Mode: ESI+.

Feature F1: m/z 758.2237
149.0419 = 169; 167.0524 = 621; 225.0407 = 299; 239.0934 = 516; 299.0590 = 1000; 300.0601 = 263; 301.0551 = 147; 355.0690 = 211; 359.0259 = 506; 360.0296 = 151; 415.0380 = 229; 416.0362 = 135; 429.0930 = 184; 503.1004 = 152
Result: Likely siloxane background ion. Confidence 0.95. Eluted at 1.1 min.

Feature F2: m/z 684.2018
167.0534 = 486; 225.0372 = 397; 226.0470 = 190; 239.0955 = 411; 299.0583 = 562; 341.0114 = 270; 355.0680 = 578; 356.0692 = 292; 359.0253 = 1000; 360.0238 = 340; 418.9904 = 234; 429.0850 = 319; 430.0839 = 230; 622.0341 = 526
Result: Likely siloxane background ion. Confidence 0.95. Eluted at 1.1 min.

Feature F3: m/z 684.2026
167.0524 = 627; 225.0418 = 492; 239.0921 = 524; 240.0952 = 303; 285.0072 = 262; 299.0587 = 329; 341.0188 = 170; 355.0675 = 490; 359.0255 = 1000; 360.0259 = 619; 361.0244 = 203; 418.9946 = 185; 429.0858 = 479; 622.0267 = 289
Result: Likely siloxane background ion. Confidence 0.95. Eluted at 1.2 min.

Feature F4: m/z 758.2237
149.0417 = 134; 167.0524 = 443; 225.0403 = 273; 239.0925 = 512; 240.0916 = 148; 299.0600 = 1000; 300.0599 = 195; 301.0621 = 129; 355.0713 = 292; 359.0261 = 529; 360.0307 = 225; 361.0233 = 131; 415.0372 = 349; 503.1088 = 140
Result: Likely siloxane background ion. Confidence 0.95. Eluted at 1.7 min.

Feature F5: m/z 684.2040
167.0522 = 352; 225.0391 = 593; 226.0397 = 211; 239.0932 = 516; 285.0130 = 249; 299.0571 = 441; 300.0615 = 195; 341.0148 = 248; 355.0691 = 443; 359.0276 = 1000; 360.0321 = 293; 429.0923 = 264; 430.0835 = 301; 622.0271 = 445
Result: Likely siloxane background ion. Confidence 0.95. Eluted at 1.7 min.

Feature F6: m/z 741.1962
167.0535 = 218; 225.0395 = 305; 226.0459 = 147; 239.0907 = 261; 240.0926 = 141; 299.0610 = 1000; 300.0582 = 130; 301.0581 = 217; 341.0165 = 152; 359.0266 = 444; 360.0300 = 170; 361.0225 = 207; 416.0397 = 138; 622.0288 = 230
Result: Likely siloxane background ion. This scan alone may not settle the call. Confidence 0.93. Eluted at 1.8 min.

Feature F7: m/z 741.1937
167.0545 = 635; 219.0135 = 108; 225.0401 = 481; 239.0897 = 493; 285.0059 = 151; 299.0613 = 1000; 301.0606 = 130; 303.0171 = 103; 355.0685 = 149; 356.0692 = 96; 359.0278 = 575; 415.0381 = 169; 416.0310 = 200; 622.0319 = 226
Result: Likely siloxane background ion. Confidence 0.95. Eluted at 1.8 min.

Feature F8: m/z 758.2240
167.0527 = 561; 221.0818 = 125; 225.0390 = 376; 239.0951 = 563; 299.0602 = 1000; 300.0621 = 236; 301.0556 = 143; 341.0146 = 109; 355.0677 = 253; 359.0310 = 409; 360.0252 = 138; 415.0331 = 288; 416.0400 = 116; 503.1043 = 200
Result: Likely siloxane background ion. Confidence 0.95. Eluted at 2.2 min.

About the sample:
Instrument: maXis
Sample metadata: run type: standard; material: standard mix: sulfamethazine, sulfamethizole, sulfachloropyridazine, sulfadimethoxine, amitriptyline, coumarin; method: C18 reversed phase LC, maXis Q-TOF, ESI positive; extract: methanol (100%)
Data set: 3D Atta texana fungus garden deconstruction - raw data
